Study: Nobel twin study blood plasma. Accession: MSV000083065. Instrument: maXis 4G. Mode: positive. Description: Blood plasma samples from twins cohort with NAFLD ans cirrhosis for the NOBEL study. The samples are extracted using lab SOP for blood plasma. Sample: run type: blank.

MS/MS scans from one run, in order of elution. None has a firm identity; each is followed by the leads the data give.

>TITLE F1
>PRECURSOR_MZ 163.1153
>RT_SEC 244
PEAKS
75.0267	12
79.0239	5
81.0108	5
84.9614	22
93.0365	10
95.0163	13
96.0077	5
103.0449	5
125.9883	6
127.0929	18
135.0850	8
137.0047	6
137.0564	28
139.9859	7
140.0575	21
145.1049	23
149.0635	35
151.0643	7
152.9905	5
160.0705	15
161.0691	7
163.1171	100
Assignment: Precursor loses H2O to 145.1049, C2H4 to 135.0850, 2 H2O to 127.0929.

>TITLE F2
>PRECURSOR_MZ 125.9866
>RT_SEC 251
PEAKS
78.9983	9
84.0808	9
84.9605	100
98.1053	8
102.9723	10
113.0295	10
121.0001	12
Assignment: Reads as inorganic or metal-containing ion. Confidence 0.80.

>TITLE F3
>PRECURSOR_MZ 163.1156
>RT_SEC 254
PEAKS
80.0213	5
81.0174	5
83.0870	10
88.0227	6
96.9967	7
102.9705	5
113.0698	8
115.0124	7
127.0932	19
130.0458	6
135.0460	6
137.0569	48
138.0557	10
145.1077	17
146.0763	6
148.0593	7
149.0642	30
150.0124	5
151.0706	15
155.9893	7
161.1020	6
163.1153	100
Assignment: Best ion formula, uncertain: C8H19OS+. This scan alone may not settle the call.

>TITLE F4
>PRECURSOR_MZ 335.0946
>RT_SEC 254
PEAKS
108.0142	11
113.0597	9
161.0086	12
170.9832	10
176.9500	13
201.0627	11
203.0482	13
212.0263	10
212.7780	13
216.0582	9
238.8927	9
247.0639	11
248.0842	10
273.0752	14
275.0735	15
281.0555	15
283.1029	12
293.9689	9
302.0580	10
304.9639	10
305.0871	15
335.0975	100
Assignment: Precursor loses C2H4O2 to 275.0735. Low-mass fragments fit 113.0597 C6H9O2+.

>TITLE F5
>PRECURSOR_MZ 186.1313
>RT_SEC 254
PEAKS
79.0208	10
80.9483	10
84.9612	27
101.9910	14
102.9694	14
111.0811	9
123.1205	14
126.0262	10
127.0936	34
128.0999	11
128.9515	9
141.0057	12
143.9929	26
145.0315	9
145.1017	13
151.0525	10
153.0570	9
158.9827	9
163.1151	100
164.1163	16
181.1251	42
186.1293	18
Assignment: No annotation.

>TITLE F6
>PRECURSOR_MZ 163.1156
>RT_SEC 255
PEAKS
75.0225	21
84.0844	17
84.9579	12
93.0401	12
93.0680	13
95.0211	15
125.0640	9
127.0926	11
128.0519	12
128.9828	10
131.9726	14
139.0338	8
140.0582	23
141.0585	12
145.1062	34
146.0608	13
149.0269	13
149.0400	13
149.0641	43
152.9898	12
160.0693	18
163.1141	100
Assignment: Best ion formula, uncertain: C8H19OS+. This scan alone may not settle the call. Some main peaks are unassigned, so the spectrum may be mixed.

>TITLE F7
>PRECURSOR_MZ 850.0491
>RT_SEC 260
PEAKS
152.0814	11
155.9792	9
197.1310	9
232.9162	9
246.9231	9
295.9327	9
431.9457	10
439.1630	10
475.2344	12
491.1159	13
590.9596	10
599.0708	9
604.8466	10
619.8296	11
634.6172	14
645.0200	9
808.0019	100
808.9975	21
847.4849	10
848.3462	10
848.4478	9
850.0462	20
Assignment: Precursor loses C3H6 to 808.0019. Low-mass fragments fit 152.0814 C7H10N3O+.

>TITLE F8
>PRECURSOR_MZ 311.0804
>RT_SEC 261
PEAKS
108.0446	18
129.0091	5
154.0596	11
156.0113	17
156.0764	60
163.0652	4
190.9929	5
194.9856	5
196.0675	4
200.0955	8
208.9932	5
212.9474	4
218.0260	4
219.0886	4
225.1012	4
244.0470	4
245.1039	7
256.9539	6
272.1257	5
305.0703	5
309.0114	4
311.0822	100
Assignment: Tentatively Sulfadimethoxine, COc1cc(NS(=O)(=O)c2ccc(N)cc2)nc(OC)n1 (C12H14N4O4S, [M+H]+). Confidence 0.56.
Ranked candidates for C12H14N4O4S [M+H]+: 56% Sulfadimethoxine, COc1cc(NS(=O)(=O)c2ccc(N)cc2)nc(OC)n1; 19% Sulfadoxine, COc1ncnc(NS(=O)(=O)c2ccc(N)cc2)c1OC; 15% sulphamoprine, COc1cc(OC)nc(NS(=O)(=O)c2ccc(N)cc2)n1; 10% other
Peak assignments: 108.0446 = C6H6NO+; 156.0113 = C6H6NO2S+; 156.0764 = C6H10N3O2+; 163.0652 = C4H11N4OS+; 245.1039 = C12H13N4O2+ (H2O2S lost); 311.0822 = C12H15N4O4S+ (precursor)

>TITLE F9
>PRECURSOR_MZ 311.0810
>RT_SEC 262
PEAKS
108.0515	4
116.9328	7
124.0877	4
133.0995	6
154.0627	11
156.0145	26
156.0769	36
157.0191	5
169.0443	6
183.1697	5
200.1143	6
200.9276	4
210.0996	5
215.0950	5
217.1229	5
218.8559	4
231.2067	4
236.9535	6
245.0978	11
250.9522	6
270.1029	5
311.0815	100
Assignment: Likely Sulfadimethoxine, COc1cc(NS(=O)(=O)c2ccc(N)cc2)nc(OC)n1 or a close isomer (C12H14N4O4S, [M+H]+).

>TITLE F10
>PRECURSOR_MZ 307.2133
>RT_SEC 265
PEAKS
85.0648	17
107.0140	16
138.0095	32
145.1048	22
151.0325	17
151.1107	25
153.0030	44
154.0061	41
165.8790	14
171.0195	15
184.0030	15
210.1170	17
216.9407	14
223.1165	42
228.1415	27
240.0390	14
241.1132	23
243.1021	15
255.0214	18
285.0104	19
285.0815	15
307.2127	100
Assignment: Low-mass fragments fit 85.0648 C5H9O+.

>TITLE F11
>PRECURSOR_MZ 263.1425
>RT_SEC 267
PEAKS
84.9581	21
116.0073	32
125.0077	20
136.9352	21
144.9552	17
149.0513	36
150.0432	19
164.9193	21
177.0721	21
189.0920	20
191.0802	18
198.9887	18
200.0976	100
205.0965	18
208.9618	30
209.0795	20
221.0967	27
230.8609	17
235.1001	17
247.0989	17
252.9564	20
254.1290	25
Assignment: Precursor loses C3H6 to 221.0967.

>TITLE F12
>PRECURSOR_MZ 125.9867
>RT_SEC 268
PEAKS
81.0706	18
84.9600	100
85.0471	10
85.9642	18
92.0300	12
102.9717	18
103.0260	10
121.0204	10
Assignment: Reads as inorganic or metal-containing ion. This scan alone may not settle the call. Confidence 0.71.

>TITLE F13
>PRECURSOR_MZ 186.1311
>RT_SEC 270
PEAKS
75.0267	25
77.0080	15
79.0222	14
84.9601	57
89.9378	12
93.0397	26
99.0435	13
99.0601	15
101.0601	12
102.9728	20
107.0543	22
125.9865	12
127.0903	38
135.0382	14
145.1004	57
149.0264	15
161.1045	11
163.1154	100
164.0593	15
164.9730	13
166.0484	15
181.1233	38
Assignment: Unknown.

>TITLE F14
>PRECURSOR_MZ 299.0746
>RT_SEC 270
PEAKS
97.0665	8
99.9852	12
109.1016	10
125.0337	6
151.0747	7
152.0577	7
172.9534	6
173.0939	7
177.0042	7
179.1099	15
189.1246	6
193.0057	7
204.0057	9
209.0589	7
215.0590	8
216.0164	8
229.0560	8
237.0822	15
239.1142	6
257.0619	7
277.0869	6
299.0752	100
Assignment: Low-mass fragments fit 125.0337 C5H5N2O2+, 109.1016 C8H13+.

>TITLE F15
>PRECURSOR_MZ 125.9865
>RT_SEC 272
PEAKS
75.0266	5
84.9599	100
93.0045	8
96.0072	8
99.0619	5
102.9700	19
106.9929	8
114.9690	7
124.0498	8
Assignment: Reads as inorganic or metal-containing ion. Confidence 0.80.

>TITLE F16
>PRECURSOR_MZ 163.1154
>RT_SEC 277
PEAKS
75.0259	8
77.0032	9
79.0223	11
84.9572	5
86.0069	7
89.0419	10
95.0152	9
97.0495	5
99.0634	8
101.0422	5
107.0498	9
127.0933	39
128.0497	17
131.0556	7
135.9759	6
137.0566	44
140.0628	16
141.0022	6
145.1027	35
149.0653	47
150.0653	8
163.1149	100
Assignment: Best ion formula, uncertain: C8H19OS+. This scan alone may not settle the call.

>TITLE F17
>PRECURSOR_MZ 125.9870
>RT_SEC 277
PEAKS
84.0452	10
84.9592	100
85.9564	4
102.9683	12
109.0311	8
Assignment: Probably not a sample metabolite as such: calcium adduct ion, CaC3H4NO2+. Confidence 0.65.

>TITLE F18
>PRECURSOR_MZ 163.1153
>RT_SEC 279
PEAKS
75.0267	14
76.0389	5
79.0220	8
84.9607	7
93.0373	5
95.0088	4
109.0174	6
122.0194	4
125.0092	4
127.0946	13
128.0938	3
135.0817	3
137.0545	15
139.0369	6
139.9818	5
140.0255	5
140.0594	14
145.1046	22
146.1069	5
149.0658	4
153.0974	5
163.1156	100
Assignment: C8H19OS+; most likely C8H18OS as [M+H]+. No structure assigned.

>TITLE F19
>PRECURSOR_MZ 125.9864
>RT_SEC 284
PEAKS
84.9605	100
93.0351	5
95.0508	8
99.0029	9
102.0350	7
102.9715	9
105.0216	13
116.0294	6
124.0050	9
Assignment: Reads as inorganic or metal-containing ion. This scan alone may not settle the call. Confidence 0.78.

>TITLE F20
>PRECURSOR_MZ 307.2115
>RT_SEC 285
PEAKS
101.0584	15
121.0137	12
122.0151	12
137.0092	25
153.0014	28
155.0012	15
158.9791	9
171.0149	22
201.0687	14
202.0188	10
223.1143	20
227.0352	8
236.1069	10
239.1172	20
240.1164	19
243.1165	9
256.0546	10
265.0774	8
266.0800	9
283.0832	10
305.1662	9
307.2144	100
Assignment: No confident match or formula.

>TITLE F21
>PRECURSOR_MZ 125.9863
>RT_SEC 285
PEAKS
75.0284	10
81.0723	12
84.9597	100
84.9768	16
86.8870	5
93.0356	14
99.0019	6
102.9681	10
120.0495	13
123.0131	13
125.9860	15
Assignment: Reads as inorganic or metal-containing ion. This scan alone may not settle the call. Confidence 0.78.

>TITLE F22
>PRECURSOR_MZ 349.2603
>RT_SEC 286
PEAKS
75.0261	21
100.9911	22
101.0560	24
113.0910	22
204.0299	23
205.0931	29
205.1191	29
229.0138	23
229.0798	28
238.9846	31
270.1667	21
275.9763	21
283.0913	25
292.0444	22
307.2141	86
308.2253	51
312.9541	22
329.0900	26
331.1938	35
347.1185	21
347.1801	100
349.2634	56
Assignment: Precursor loses C3H6 to 307.2141.
